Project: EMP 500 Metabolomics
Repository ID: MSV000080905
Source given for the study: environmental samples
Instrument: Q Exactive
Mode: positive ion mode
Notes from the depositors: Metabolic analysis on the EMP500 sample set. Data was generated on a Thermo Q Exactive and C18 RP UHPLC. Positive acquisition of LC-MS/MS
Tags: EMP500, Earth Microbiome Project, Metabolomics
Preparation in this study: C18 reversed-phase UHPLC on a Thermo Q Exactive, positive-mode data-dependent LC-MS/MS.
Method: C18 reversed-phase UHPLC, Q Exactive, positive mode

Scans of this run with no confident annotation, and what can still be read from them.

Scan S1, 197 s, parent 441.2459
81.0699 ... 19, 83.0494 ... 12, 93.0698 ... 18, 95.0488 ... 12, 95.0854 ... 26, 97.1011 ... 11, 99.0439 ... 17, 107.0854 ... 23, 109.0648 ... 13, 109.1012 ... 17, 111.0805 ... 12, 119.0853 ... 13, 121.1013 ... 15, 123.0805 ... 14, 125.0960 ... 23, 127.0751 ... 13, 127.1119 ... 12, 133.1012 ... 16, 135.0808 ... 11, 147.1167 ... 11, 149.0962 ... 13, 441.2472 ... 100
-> Likely formula C21H38O8 ([M+Na]+, ion C21H38NaO8+). Another ion of the same compound would help confirm this. (p = 0.90).
Peaks: 81.0699 = C6H9+; 83.0494 = C5H7O+; 93.0698 = C7H9+; 95.0488 = C6H7O+; 95.0854 = C7H11+; 97.1011 = C7H13+; 99.0439 = C5H7O2+; 107.0854 = C8H11+; 109.0648 = C7H9O+; 109.1012 = C8H13+; 111.0805 = C7H11O+; 119.0853 = C9H11+; 121.1013 = C9H13+; 123.0805 = C8H11O+; 125.0960 = C8H13O+; 127.0751 = C7H11O2+; 127.1119 = C8H15O+; 133.1012 = C10H13+; 135.0808 = C9H11O+; 147.1167 = C11H15+; 149.0962 = C10H13O+; 441.2472 = C21H38NaO8+ (precursor)

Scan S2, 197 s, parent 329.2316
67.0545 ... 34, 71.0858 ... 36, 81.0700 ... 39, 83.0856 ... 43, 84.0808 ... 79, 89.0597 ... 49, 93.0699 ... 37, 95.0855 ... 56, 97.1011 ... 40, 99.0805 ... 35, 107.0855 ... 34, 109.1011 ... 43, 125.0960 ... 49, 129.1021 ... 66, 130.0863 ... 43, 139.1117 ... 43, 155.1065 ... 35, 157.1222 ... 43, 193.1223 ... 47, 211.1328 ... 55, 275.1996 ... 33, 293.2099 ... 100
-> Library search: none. Formula: undetermined. Precursor loses 2 H2O to 293.2099, 3 H2O to 275.1996. Small ions: 157.1222 C9H17O2+, 155.1065 C9H15O2+, 139.1117 C9H15O+, 129.1021 C6H13N2O+, 125.0960 C8H13O+, 109.1011 C8H13+, 107.0855 C8H11+, 99.0805 C6H11O+, 97.1011 C7H13+, 95.0855 C7H11+, 93.0699 C7H9+, 89.0597 C4H9O2+, 84.0808 C5H10N+, 83.0856 C6H11+, 81.0700 C6H9+, 71.0858 C5H11+, 67.0545 C5H7+.

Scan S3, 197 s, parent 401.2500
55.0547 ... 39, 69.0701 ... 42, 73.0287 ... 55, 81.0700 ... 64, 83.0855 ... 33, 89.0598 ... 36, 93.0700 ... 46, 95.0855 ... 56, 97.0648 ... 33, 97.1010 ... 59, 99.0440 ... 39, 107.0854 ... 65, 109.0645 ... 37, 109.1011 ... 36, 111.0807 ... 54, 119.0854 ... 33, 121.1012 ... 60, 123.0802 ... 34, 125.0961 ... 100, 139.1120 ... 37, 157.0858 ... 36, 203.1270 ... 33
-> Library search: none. Formula: undetermined. Small ions: 157.0858 C8H13O3+, 139.1120 C9H15O+, 125.0961 C8H13O+, 123.0802 C8H11O+, 121.1012 C9H13+, 119.0854 C9H11+, 111.0807 C7H11O+, 109.1011 C8H13+, 109.0645 C7H9O+, 107.0854 C8H11+, 99.0440 C5H7O2+, 97.1010 C7H13+, 97.0648 C6H9O+, 95.0855 C7H11+, 93.0700 C7H9+, 89.0598 C4H9O2+, 83.0855 C6H11+, 81.0700 C6H9+, 73.0287 C3H5O2+, 69.0701 C5H9+, 55.0547 C4H7+.

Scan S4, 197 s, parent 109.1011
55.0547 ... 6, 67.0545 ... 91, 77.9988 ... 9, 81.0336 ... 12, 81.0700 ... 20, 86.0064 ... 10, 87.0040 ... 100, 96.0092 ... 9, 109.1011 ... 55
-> The ion is C8H13+.

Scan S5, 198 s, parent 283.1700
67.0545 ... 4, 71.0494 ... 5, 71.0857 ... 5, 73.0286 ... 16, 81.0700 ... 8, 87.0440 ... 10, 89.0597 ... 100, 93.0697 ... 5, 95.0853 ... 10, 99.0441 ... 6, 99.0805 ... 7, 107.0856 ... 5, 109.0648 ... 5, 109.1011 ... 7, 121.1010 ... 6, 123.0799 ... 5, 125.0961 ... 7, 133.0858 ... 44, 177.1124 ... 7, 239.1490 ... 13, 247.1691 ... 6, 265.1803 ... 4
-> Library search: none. Formula: undetermined. Small ions: 133.0858 C6H13O3+, 125.0961 C8H13O+, 121.1010 C9H13+, 109.1011 C8H13+, 107.0856 C8H11+, 99.0805 C6H11O+, 99.0441 C5H7O2+, 95.0853 C7H11+, 93.0697 C7H9+, 89.0597 C4H9O2+, 87.0440 C4H7O2+, 81.0700 C6H9+, 73.0286 C3H5O2+, 71.0494 C4H7O+.

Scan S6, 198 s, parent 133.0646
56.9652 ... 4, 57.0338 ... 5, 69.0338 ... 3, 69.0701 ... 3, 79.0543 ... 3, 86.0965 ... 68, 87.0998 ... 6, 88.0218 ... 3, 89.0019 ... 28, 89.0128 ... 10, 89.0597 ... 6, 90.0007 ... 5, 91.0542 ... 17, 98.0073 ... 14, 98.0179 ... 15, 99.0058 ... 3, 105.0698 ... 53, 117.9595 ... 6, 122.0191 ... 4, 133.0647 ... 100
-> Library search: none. Formula: undetermined. Precursor loses CO to 105.0698, C2H2O to 91.0542. Small ions: 105.0698 C8H9+, 91.0542 C7H7+, 86.0965 C5H12N+, 57.0338 C3H5O+.

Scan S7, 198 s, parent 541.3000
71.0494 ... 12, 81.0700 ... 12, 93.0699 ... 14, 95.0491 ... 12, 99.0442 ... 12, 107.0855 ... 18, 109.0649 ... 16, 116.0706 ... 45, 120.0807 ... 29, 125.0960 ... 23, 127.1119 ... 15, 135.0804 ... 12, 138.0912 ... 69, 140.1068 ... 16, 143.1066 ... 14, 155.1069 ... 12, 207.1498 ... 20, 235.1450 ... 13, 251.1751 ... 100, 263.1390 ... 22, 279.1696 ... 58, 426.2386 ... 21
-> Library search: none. Formula: undetermined. Small ions: 155.1069 C9H15O2+, 143.1066 C8H15O2+, 140.1068 C8H14NO+, 138.0912 C8H12NO+, 135.0804 C9H11O+, 127.1119 C8H15O+, 125.0960 C8H13O+, 120.0807 C8H10N+, 116.0706 C5H10NO2+, 109.0649 C7H9O+, 107.0855 C8H11+, 99.0442 C5H7O2+, 95.0491 C6H7O+, 93.0699 C7H9+, 81.0700 C6H9+, 71.0494 C4H7O+.

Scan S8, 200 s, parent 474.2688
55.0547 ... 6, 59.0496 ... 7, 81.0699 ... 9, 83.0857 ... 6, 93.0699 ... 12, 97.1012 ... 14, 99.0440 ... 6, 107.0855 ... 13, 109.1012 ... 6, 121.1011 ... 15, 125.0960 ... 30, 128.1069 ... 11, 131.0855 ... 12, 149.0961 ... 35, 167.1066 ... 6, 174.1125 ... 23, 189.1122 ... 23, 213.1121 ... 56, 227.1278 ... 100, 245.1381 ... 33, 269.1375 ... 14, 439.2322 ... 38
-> Best ion formula, uncertain: C23H40NO9+. Another ion of the same compound would help confirm this. (p = 0.67).
Peaks: 55.0547 = C4H7+; 59.0496 = C3H7O+; 81.0699 = C6H9+; 83.0857 = C6H11+; 93.0699 = C7H9+; 97.1012 = C7H13+; 99.0440 = C5H7O2+; 107.0855 = C8H11+; 109.1012 = C8H13+; 121.1011 = C9H13+; 125.0960 = C8H13O+; 131.0855 = C10H11+; 149.0961 = C10H13O+; 167.1066 = C10H15O2+; 174.1125 = C8H16NO3+; 189.1122 = C9H17O4+; 213.1121 = C11H17O4+; 227.1278 = C12H19O4+; 245.1381 = C12H21O5+; 269.1375 = C14H21O5+; 439.2322 = C23H35O8+ loss of H2O + NH3

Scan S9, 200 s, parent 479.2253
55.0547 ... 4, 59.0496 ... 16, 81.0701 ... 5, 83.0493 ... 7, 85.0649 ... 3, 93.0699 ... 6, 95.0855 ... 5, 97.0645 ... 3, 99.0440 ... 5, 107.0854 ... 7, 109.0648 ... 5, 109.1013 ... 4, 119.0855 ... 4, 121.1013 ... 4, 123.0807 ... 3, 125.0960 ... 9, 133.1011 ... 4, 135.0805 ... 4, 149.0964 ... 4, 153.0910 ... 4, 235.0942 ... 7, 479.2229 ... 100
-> Likely formula C23H36O9 ([M+Na]+, ion C23H36NaO9+). This scan alone may not settle the call. (p = 0.80).
Peaks: 55.0547 = C4H7+; 59.0496 = C3H7O+; 81.0701 = C6H9+; 83.0493 = C5H7O+; 85.0649 = C5H9O+; 93.0699 = C7H9+; 95.0855 = C7H11+; 97.0645 = C6H9O+; 99.0440 = C5H7O2+; 107.0854 = C8H11+; 109.0648 = C7H9O+; 109.1013 = C8H13+; 119.0855 = C9H11+; 121.1013 = C9H13+; 123.0807 = C8H11O+; 125.0960 = C8H13O+; 133.1011 = C10H13+; 135.0805 = C9H11O+; 149.0964 = C10H13O+; 153.0910 = C9H13O2+; 235.0942 = C11H16NaO4+; 479.2229 = C23H36NaO9+ (precursor)

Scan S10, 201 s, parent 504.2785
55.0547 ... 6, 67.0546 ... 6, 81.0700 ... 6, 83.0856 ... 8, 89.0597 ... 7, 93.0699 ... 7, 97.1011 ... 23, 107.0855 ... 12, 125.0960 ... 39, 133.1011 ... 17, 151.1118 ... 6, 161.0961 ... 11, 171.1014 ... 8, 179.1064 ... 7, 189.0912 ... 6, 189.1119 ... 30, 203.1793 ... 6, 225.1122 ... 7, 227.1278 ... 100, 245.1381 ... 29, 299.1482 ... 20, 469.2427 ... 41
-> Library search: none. Formula candidates: C24H42NO10+ (score 0.42, explains 100%). Precursor loses H2O + NH3 to 469.2427. Small ions: 171.1014 C9H15O3+, 151.1118 C10H15O+, 133.1011 C10H13+, 125.0960 C8H13O+, 107.0855 C8H11+, 97.1011 C7H13+, 93.0699 C7H9+, 89.0597 C4H9O2+, 83.0856 C6H11+, 81.0700 C6H9+, 67.0546 C5H7+, 55.0547 C4H7+.

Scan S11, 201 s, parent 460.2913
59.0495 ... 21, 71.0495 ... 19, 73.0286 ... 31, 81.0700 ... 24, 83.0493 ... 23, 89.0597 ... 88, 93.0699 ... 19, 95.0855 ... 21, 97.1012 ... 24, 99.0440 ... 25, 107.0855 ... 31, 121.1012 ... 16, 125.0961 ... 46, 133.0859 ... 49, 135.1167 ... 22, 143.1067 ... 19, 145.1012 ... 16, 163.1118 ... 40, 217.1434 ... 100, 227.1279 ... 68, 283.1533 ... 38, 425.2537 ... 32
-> Likely formula C23H38O8 ([M+NH4]+, ion C23H42NO8+). (p = 0.83).
Peaks: 59.0495 = C3H7O+; 71.0495 = C4H7O+; 73.0286 = C3H5O2+; 81.0700 = C6H9+; 83.0493 = C5H7O+; 89.0597 = C4H9O2+; 93.0699 = C7H9+; 95.0855 = C7H11+; 97.1012 = C7H13+; 99.0440 = C5H7O2+; 107.0855 = C8H11+; 121.1012 = C9H13+; 125.0961 = C8H13O+; 133.0859 = C6H13O3+; 135.1167 = C10H15+; 143.1067 = C8H15O2+; 145.1012 = C11H13+; 163.1118 = C11H15O+; 217.1434 = C11H21O4+; 227.1279 = C12H19O4+; 283.1533 = C15H23O5+; 425.2537 = C23H37O7+ loss of H2O + NH3

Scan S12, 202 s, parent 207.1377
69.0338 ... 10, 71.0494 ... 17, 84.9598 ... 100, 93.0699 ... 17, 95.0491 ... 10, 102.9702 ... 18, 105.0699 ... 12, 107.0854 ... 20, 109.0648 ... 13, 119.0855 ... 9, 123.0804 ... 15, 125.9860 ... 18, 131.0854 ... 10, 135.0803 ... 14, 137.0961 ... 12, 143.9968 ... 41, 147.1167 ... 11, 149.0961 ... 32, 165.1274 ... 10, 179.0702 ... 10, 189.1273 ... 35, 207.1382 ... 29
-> The ion is C13H19O2+. (p = 1.00).
Peaks: 69.0338 = C4H5O+; 71.0494 = C4H7O+; 93.0699 = C7H9+; 95.0491 = C6H7O+; 105.0699 = C8H9+; 107.0854 = C8H11+; 109.0648 = C7H9O+ loss of C6H10O; 119.0855 = C9H11+ loss of C4H8O2; 123.0804 = C8H11O+ loss of C5H8O; 131.0854 = C10H11+ loss of C3H8O2; 135.0803 = C9H11O+ loss of C4H8O; 137.0961 = C9H13O+ loss of C4H6O; 147.1167 = C11H15+ loss of C2H4O2; 149.0961 = C10H13O+ loss of C3H6O; 165.1274 = C11H17O+ loss of C2H2O; 189.1273 = C13H17O+ loss of H2O; 207.1382 = C13H19O2+ (precursor)

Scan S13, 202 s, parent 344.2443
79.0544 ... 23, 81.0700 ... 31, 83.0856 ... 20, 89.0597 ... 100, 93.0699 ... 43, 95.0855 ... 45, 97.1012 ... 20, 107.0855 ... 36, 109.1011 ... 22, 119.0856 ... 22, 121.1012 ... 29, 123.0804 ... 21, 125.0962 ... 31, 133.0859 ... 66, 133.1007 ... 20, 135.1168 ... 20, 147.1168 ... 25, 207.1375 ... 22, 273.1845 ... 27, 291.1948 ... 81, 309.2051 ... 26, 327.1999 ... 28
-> Likely formula C18H30O5 ([M+NH4]+, ion C18H34NO5+). (p = 0.78).
Peaks: 79.0544 = C6H7+; 81.0700 = C6H9+; 83.0856 = C6H11+; 93.0699 = C7H9+; 95.0855 = C7H11+; 97.1012 = C7H13+; 107.0855 = C8H11+; 109.1011 = C8H13+; 119.0856 = C9H11+; 121.1012 = C9H13+; 123.0804 = C8H11O+; 125.0962 = C8H13O+; 133.1007 = C10H13+; 135.1168 = C10H15+; 147.1168 = C11H15+; 273.1845 = C18H25O2+ loss of H9NO3; 291.1948 = C18H27O3+ loss of 2 H2O + NH3; 309.2051 = C18H29O4+ loss of H2O + NH3

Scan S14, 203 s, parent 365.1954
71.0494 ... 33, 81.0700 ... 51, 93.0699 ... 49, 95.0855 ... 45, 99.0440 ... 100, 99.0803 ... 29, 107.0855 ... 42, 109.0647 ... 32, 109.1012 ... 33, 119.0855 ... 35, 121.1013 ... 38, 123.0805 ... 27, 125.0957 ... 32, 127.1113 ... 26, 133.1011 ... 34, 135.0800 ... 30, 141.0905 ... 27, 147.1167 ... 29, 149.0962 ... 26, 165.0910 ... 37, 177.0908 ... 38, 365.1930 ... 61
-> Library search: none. Formula candidates: C20H29O6+ (score 0.88, explains 100%). Top candidate: [M+H]+ of C20H28O6. If C20H29O6+: fragment formulas: 177.0908 C11H13O2+, 165.0910 C10H13O2+, 149.0962 C10H13O+, 147.1167 C11H15+, 141.0905 C8H13O2+, 135.0800 C9H11O+, 133.1011 C10H13+, 127.1113 C8H15O+, 125.0957 C8H13O+, 123.0805 C8H11O+, 121.1013 C9H13+, 119.0855 C9H11+, 109.1012 C8H13+, 109.0647 C7H9O+, 107.0855 C8H11+, 99.0803 C6H11O+, 99.0440 C5H7O2+, 95.0855 C7H11+, 93.0699 C7H9+, 81.0700 C6H9+, 71.0494 C4H7O+.

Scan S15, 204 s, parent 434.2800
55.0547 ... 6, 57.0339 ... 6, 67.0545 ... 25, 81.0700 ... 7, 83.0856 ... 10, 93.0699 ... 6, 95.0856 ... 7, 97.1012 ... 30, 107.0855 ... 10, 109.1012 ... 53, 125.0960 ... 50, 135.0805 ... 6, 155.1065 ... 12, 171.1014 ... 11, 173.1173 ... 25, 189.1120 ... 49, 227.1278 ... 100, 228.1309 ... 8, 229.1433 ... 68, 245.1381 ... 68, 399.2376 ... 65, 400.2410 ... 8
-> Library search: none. Formula: undetermined. Small ions: 173.1173 C9H17O3+, 171.1014 C9H15O3+, 155.1065 C9H15O2+, 135.0805 C9H11O+, 125.0960 C8H13O+, 109.1012 C8H13+, 107.0855 C8H11+, 97.1012 C7H13+, 95.0856 C7H11+, 93.0699 C7H9+, 83.0856 C6H11+, 81.0700 C6H9+, 67.0545 C5H7+, 57.0339 C3H5O+, 55.0547 C4H7+.
